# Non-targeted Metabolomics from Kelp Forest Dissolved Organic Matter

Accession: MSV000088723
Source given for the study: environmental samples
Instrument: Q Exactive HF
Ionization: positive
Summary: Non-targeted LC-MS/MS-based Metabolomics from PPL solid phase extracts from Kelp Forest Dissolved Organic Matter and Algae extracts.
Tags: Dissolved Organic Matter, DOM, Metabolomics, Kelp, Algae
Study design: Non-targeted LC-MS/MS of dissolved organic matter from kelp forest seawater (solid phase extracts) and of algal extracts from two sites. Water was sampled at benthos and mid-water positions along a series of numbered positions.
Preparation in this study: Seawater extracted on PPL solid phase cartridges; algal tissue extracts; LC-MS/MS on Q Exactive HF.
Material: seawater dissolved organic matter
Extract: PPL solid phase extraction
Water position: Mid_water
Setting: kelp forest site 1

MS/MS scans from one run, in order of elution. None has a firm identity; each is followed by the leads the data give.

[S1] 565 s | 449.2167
74.097 <35>
81.070 <16> C6H9+
107.086 <19> C8H11+
109.065 <13> C7H9O+
119.086 <20> C9H11+
121.101 <18> C9H13+
123.080 <13> C8H11O+
133.101 <19> C10H13+
145.101 <14> C11H13+
157.101 <15> C12H13+
159.081 <13> C11H11O+
173.097 <15> C12H13O+
185.096 <14> C13H13O+
189.091 <13> C12H13O2+
203.107 <14> C13H15O2+
215.107 <14> C14H15O2+
311.164 <13> C20H23O3+
449.218 <100> C24H33O8+ precursor
Annotation: Ion formula probably C24H33O8+. (p = 0.59)

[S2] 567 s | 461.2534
74.097 <100>
81.070 <33> C6H9+
95.049 <22> C6H7O+
95.086 <25> C7H11+
105.070 <25> C8H9+
107.086 <37> C8H11+
109.065 <25> C7H9O+
109.102 <24> C8H13+
119.085 <33> C9H11+
121.065 <24> C8H9O+
121.101 <29> C9H13+
133.101 <32> C10H13+
159.116 <23> C12H15+
161.096 <23> C11H13O+
173.096 <22> C12H13O+
183.117 <22> C14H15+
217.998 <56>
281.153 <21> C19H21O2+
Annotation: Ion formula probably C26H37O7+. (p = 0.59)

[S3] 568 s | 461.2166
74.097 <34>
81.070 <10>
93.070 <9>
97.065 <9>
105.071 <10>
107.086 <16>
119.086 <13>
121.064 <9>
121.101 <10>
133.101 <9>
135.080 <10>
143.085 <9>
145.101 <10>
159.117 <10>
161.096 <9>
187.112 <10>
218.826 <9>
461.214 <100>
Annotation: Fragments with one fitting formula: 159.117 C12H15+, 145.101 C11H13+, 143.085 C11H11+, 135.080 C9H11O+, 133.101 C10H13+, 121.101 C9H13+, 119.086 C9H11+, 107.086 C8H11+, 105.071 C8H9+, 97.065 C6H9O+, 93.070 C7H9+, 81.070 C6H9+, 74.097 C4H12N+. No formula scored well. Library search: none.

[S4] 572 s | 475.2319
74.097 <57>
81.071 <16> C6H9+
83.050 <14> C5H7O+
93.070 <16> C7H9+
95.086 <16> C7H11+
107.086 <22> C8H11+
109.065 <15> C7H9O+
119.086 <16> C9H11+
121.102 <15> C9H13+
133.065 <14> C9H9O+
133.101 <15> C10H13+
135.081 <15> C9H11O+
145.102 <14> C11H13+
173.097 <18> C12H13O+
445.100 <31>
459.116 <35>
460.121 <48>
475.226 <100>
Annotation: Ion formula probably C26H35O8+. This scan alone may not settle the call. (p = 0.80)

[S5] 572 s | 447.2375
74.097 <100>
81.070 <37> C6H9+
83.049 <31> C5H7O+
93.070 <34> C7H9+
95.086 <34> C7H11+
97.065 <30> C6H9O+
105.070 <33> C8H9+
107.086 <42> C8H11+
119.086 <40> C9H11+
121.101 <48> C9H13+
133.102 <34> C10H13+
135.081 <36> C9H11O+
147.117 <29> C11H15+
157.101 <30> C12H13+
159.080 <29> C11H11O+
159.117 <32> C12H15+
211.113 <31> C15H15O+
281.155 <29> C19H21O2+
Annotation: Composition C25H35O7+; not identified further. (p = 0.90)

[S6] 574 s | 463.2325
57.071 <24> C4H9+
74.097 <56>
81.070 <13> C6H9+
83.050 <59> C5H7O+
93.070 <13> C7H9+
95.086 <14> C7H11+
107.086 <12> C8H11+
109.065 <17> C7H9O+
119.086 <17> C9H11+
121.101 <13> C9H13+
135.080 <15> C9H11O+
145.102 <13> C11H13+
147.117 <14> C11H15+
159.080 <13> C11H11O+
297.147 <13>
351.040 <38>
407.101 <43>
463.236 <100> C25H35O8+ precursor
Annotation: Ion formula probably C25H35O8+. (p = 0.80)

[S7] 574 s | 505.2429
69.071 <12> C5H9+
74.097 <63>
75.100 <12>
93.070 <13> C7H9+
95.086 <12> C7H11+
105.070 <12> C8H9+
107.086 <17> C8H11+
109.065 <14> C7H9O+
109.102 <12> C8H13+
119.086 <18> C9H11+
121.102 <14> C9H13+
123.081 <13> C8H11O+
133.102 <16> C10H13+
135.080 <12> C9H11O+
135.117 <12> C10H15+
173.097 <13> C12H13O+
177.091 <15> C11H13O2+
505.244 <100> C27H37O9+ precursor
Annotation: Ion formula probably C27H37O9+. (p = 0.57)

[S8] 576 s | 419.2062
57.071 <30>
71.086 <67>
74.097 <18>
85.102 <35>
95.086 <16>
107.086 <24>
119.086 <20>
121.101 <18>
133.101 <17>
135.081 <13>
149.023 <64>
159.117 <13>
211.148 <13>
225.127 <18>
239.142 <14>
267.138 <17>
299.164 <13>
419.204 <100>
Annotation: Precursor loses C6H12O6 to 239.142. Fragments with one fitting formula: 159.117 C12H15+, 135.081 C9H11O+, 133.101 C10H13+, 121.101 C9H13+, 119.086 C9H11+, 107.086 C8H11+, 95.086 C7H11+, 85.102 C6H13+, 74.097 C4H12N+, 71.086 C5H11+. No formula scored well. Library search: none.

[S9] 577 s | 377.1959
93.070 <26> C7H9+
95.086 <33> C7H11+
107.086 <28> C8H11+
119.086 <29> C9H11+
135.044 <29> C8H7O2+
157.101 <27> C12H13+
159.117 <25> C12H15+
197.133 <30> C15H17+
201.127 <26> C14H17O+
215.107 <25> C14H15O2+
225.127 <31> C16H17O+
229.122 <26> C15H17O2+
239.143 <29> C17H19O+
257.154 <34> C17H21O2+
285.148 <33>
299.164 <29>
317.176 <27> C19H25O4+ (loss of C2H4O2)
377.195 <100> C21H29O6+ precursor
Annotation: Ion C21H29O6+, likely [M+H]+ of C21H28O6; structure open. (p = 0.83).
Structure candidates for C21H28O6 [M+H]+, most likely first: picrasin B, COC1=C(C)C2CC(=O)OC3CC4C(C)CC(O)C(=O)C4(C)C(C1=O)C32C, p=0.08 | COC1=C(C)C2CC(=O)OC3CC4CCC(OC)C(=O)C4(C)C(C1=O)C32C, p=0.05 | something else, p=0.87

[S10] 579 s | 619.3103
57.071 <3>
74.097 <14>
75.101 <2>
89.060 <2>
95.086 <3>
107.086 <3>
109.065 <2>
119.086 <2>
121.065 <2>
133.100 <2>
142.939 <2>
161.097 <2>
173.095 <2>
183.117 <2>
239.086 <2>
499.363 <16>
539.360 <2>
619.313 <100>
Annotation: Fragments with one fitting formula: 121.065 C8H9O+, 119.086 C9H11+, 109.065 C7H9O+, 107.086 C8H11+, 95.086 C7H11+, 74.097 C4H12N+. No formula scored well. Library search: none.

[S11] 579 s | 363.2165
69.071 <66> C5H9+
81.070 <60> C6H9+
95.086 <50> C7H11+
107.086 <62> C8H11+
119.086 <45> C9H11+
133.102 <52> C10H13+
145.102 <43> C11H13+
200.128 <87>
201.131 <100>
217.024 <49>
229.124 <44> C15H17O2+
243.138 <51> C16H19O2+
257.154 <43> C17H21O2+
271.133 <50>
271.169 <57> C18H23O2+ (loss of C3H8O3)
285.186 <53> C19H25O2+ (loss of C2H6O3)
307.115 <68>
331.192 <42>
Annotation: Ion formula probably C21H31O5+. (p = 0.81)

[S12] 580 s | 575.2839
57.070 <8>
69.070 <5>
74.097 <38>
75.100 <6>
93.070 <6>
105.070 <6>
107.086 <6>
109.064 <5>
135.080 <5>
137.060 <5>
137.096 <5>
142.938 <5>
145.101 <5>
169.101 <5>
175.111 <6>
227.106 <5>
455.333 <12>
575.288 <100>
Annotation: Fragments with one fitting formula: 169.101 C13H13+, 145.101 C11H13+, 137.096 C9H13O+, 135.080 C9H11O+, 107.086 C8H11+, 105.070 C8H9+, 93.070 C7H9+, 74.097 C4H12N+, 69.070 C5H9+. No formula scored well. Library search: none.

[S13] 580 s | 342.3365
57.071 <8> C4H9+
58.066 <33> C3H8N+
71.086 <4> C5H11+
74.097 <2> C4H12N+
85.102 <2> C6H13+
95.087 <1>
105.071 <1>
107.086 <1>
116.071 <1>
118.087 <37> C5H12NO2+
219.913 <3>
282.120 <1>
282.157 <1>
283.132 <1>
303.316 <1>
310.150 <1>
324.244 <1>
342.337 <100> C21H44NO2+ precursor
Annotation: Ion C21H44NO2+, likely [M]+ of C21H44NO2; structure open. (p = 0.73)

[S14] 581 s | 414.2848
57.071 <12> C4H9+
74.097 <100> C4H12N+
81.070 <3>
83.050 <4>
89.060 <5>
97.065 <3>
99.044 <12> C5H7O2+
107.085 <6> C8H11+
119.085 <3>
123.117 <3>
133.101 <4>
145.101 <4> C11H13+
161.097 <4>
213.160 <3>
218.933 <5>
218.957 <7>
374.902 <3>
381.068 <3>
Annotation: Ion formula probably C22H40NO6+. (p = 0.69)

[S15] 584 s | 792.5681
57.071 <23> C4H9+
65.046 <3>
71.086 <20> C5H11+
73.066 <6> C4H9O+
74.097 <13>
83.086 <3>
85.102 <25> C6H13+
87.045 <17> C4H7O2+
89.060 <100> C4H9O2+
99.117 <3>
117.091 <7> C6H13O2+
133.086 <40> C6H13O3+
141.164 <3>
177.112 <7> C8H17O4+
219.016 <11>
303.321 <4>
384.269 <3>
Annotation: Tentatively CCCCCCCCCCOCCOCCOCCOCCOCCOCCOCCOCCOCCOCCOCCOCCOCCOCCO or a related isomer (C38H78O15, [M+NH4]+). (p = 0.70).
Structure candidates for C38H78O15 [M+NH4]+, most likely first: CCCCCCCCCCOCCOCCOCCOCCOCCOCCOCCOCCOCCOCCOCCOCCOCCOCCO, p=0.70 | something else, p=0.30
